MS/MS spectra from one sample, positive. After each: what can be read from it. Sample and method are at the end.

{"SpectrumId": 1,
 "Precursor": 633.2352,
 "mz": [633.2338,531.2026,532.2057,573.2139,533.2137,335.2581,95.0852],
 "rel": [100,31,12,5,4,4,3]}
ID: Mass differences fit C2H4O2 to 573.2139. Small ions: 95.0852 C7H11+. Candidate ion formulas, none certain: C31H38N4NaO7S+, score 0.14. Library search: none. RT 18.4 min.

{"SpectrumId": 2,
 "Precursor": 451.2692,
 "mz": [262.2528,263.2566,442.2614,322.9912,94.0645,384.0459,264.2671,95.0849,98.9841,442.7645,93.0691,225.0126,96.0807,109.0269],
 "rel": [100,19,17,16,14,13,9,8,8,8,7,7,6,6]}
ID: Small ions: 96.0807 C6H10N+, 95.0849 C7H11+, 94.0645 C6H8N+. No confident formula. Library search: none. RT 23.8 min.

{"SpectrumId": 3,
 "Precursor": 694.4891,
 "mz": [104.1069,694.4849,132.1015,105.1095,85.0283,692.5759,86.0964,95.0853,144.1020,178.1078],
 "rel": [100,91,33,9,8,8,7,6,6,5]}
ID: Candidate ion formulas, none certain: C39H68NO9+, score 0.83. Top candidate: [M+H]+ of C39H67NO9. If C39H68NO9+: main product ions: 178.1078 C7H16NO4+, 144.1020 C7H14NO2+, 132.1015 C6H14NO2+, 104.1069 C5H14NO+, 95.0853 C7H11+, 86.0964 C5H12N+, 85.0283 C4H5O2+. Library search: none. RT 20.9 min.

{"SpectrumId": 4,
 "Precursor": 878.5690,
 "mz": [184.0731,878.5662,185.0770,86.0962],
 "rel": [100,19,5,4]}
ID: Likely the lipid PC 44:12 (C52H80NO8P, [M+H]+). Estimated probability 0.85. RT 22.4 min.
Peak formulas, by exact mass: m/z 878.5662 precursor | m/z 184.0731 C5H15NO4P+

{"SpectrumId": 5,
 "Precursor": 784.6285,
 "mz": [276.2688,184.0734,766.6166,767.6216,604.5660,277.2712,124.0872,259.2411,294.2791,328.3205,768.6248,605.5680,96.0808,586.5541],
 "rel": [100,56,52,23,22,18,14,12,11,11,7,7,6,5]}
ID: Mass differences fit H2O to 766.6166, C6H12O6 to 604.5660. Small ions: 124.0872 C6H10N3+, 96.0808 C6H10N+. No confident formula. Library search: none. RT 23.3 min.

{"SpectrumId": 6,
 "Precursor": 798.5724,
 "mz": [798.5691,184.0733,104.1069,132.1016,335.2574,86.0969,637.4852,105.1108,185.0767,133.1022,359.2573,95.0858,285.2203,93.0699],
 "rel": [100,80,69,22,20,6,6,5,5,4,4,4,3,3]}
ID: Small ions: 132.1016 C6H14NO2+, 104.1069 C5H14NO+, 86.0969 C5H12N+. No confident formula. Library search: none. RT 18.5 min.

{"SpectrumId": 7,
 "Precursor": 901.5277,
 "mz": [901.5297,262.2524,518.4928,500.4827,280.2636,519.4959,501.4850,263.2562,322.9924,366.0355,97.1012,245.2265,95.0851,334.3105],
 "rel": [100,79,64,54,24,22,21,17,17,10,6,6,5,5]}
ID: Small ions: 97.1012 C7H13+, 95.0851 C7H11+. No confident formula. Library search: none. RT 23.8 min.

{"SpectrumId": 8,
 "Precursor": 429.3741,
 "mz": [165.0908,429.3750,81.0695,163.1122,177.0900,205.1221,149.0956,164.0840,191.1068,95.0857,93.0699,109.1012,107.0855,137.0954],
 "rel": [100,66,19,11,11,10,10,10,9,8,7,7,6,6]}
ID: Small ions: 163.1122 C11H15O+, 149.0956 C10H13O+, 109.1012 C8H13+, 107.0855 C8H11+, 95.0857 C7H11+, 93.0699 C7H9+, 81.0695 C6H9+. Candidate ion formulas, none certain: C29H49O2+, score 0.27. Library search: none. RT 21.6 min.

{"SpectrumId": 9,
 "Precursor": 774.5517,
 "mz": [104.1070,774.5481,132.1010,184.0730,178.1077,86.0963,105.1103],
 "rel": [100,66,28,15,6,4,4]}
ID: Best ion formula, uncertain: C45H76NO9+. Estimated probability 0.83. RT 21.8 min.
Peak formulas, by exact mass: m/z 774.5481 precursor | m/z 184.0730 C9H12O4+• | m/z 178.1077 C7H16NO4+ | m/z 132.1010 C6H14NO2+ | m/z 104.1070 C5H14NO+ | m/z 86.0963 C5H12N+

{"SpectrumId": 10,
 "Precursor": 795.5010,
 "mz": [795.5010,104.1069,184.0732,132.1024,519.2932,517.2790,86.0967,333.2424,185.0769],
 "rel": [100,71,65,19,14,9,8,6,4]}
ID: Small ions: 132.1024 C6H14NO2+, 104.1069 C5H14NO+, 86.0967 C5H12N+. No confident formula. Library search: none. RT 19.3 min.

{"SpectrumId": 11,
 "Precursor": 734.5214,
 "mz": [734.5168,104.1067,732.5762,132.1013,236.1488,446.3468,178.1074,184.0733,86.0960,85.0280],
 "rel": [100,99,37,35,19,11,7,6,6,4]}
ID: Small ions: 104.1067 C5H14NO+, 86.0960 C5H12N+. No confident formula. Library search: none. RT 21.4 min.

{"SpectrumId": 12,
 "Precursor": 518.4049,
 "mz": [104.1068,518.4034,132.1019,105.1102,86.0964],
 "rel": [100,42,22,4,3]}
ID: Tentatively LDGCC 18:0, CCCCCCCCCCCCCCCCCC(=O)OCC(O)COC(OCC[N+](C)(C)C)C(=O)[O-] or a related isomer (C28H55NO7, [M+H]+). Estimated probability 0.61. RT 15.0 min.
Peak formulas, by exact mass: m/z 518.4034 precursor | m/z 132.1019 C6H14NO2+ | m/z 104.1068 C5H14NO+
Candidates for C28H55NO7 [M+H]+, with the chance of each: LDGCC 18:0, CCCCCCCCCCCCCCCCCC(=O)OCC(O)COC(OCC[N+](C)(C)C)C(=O)[O-] (61%) | none of these (39%)

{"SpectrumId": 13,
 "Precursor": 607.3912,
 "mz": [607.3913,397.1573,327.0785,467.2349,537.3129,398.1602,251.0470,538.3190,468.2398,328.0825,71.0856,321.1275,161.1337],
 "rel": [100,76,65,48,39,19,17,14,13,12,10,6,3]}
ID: Likely formula C38H55O4P ([M+H]+, ion C38H56O4P+). Likely class: Organic phosphoric acids and derivatives. Estimated probability 0.84. RT 21.5 min.
Peak formulas, by exact mass: m/z 607.3913 precursor | m/z 537.3129 C33H46O4P+ loss of C5H10 | m/z 467.2349 C28H36O4P+ loss of C10H20 | m/z 397.1573 C23H26O4P+ | m/z 327.0785 C18H16O4P+ | m/z 321.1275 C24H17O+ | m/z 251.0470 C12H12O4P+ | m/z 71.0856 C5H11+
Candidates for C38H55O4P [M+H]+, with the chance of each: CCC(C)(C)c1ccc(OP(=O)(Oc2ccccc2)Oc2ccc(C(C)(C)CC)cc2C(C)(C)CC)c(C(C)(C)CC)c1 (in silico) (10%) | CCC(C)(C)c1ccc(OP(=O)(Oc2ccc(C(C)(C)CC)cc2)Oc2ccc(C(C)(C)CC)cc2C(C)(C)CC)cc1 (in silico) (6%) | none of these (84%)

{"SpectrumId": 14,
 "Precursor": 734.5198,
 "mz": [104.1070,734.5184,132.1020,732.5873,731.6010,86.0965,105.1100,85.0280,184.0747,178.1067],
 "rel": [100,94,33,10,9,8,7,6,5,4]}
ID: Candidate ion formulas, none certain: C42H72NO9+, score 0.83. Top candidate: [M+H]+ of C42H71NO9. If C42H72NO9+: peaks explained: 184.0747 C12H10NO+, 178.1067 C7H16NO4+, 132.1020 C6H14NO2+, 104.1070 C5H14NO+, 86.0965 C5H12N+, 85.0280 C4H5O2+. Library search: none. RT 20.9 min.

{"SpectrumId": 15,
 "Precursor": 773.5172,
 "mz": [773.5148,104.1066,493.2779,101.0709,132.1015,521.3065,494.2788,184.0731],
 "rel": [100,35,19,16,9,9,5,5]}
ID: Small ions: 132.1015 C6H14NO2+, 104.1066 C5H14NO+, 101.0709 C4H9N2O+. No confident formula. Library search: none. RT 20.2 min.

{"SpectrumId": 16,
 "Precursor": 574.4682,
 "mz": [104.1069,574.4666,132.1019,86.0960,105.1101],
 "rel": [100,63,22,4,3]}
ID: Tentatively CCCCCCCCCCCCCCCCCCCCCC(=O)OCC(O)COC(OCC[N+](C)(C)C)C(=O)[O-] or a related isomer (C32H63NO7, [M+H]+). Estimated probability 0.51. RT 18.4 min.
Peak formulas, by exact mass: m/z 574.4666 precursor | m/z 132.1019 C6H14NO2+ | m/z 104.1069 C5H14NO+
Candidates for C32H63NO7 [M+H]+, with the chance of each: CCCCCCCCCCCCCCCCCCCCCC(=O)OCC(O)COC(OCC[N+](C)(C)C)C(=O)[O-] (33%) | none of these (67%)

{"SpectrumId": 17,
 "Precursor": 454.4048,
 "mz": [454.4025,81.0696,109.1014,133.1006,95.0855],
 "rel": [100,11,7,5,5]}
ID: Best ion formula, uncertain: C31H52NO+. Estimated probability 0.64. RT 21.5 min.
Peak formulas, by exact mass: m/z 454.4025 precursor | m/z 133.1006 C10H13+ | m/z 109.1014 C8H13+ | m/z 95.0855 C7H11+ | m/z 81.0696 C6H9+

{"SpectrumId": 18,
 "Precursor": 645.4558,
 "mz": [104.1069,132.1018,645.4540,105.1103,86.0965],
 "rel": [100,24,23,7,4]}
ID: Small ions: 132.1018 C6H14NO2+, 104.1069 C5H14NO+. No confident formula. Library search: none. RT 15.9 min.

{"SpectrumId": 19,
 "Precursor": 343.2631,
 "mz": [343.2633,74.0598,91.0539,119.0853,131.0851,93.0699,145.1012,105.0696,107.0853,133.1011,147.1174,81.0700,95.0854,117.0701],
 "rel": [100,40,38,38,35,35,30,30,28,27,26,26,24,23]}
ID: Ion formula C23H35O2+; adduct and structure open. Likely class: Fatty Acyls. Estimated probability 1.00. RT 17.6 min.
Peak formulas, by exact mass: m/z 343.2633 precursor | m/z 147.1174 C11H15+ loss of C12H20O2 | m/z 145.1012 C11H13+ loss of C12H22O2 | m/z 133.1011 C10H13+ | m/z 131.0851 C10H11+ | m/z 119.0853 C9H11+ | m/z 117.0701 C9H9+ | m/z 107.0853 C8H11+ | m/z 105.0696 C8H9+ | m/z 95.0854 C7H11+ | m/z 93.0699 C7H9+ | m/z 91.0539 C7H7+ | m/z 81.0700 C6H9+

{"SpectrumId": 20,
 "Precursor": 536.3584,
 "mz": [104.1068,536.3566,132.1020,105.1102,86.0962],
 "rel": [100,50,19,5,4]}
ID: [M+H]+ of C30H49NO7; probably LDGCC 20:5, CCC=CCC=CCC=CCC=CCC=CCCCC(=O)OCC(O)COC(OCC[N+](C)(C)C)C(=O)[O-] or a near isomer. A better scan would help confirm this. Estimated probability 0.73. RT 12.5 min.
Peak formulas, by exact mass: m/z 536.3566 precursor | m/z 132.1020 C6H14NO2+ | m/z 104.1068 C5H14NO+ | m/z 86.0962 C5H12N+
Candidates for C30H49NO7 [M+H]+, with the chance of each: LDGCC 20:5, CCC=CCC=CCC=CCC=CCC=CCCCC(=O)OCC(O)COC(OCC[N+](C)(C)C)C(=O)[O-] (73%) | none of these (27%)

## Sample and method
Organism: Orbicella faveolata
Acquired on: impact II
Preparation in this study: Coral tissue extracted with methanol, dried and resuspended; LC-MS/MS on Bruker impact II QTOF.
This injection: time: Winter; health: healthy (SCTLD absent); material: coral tissue extract; setting: Sand; treatment: placebo
Study: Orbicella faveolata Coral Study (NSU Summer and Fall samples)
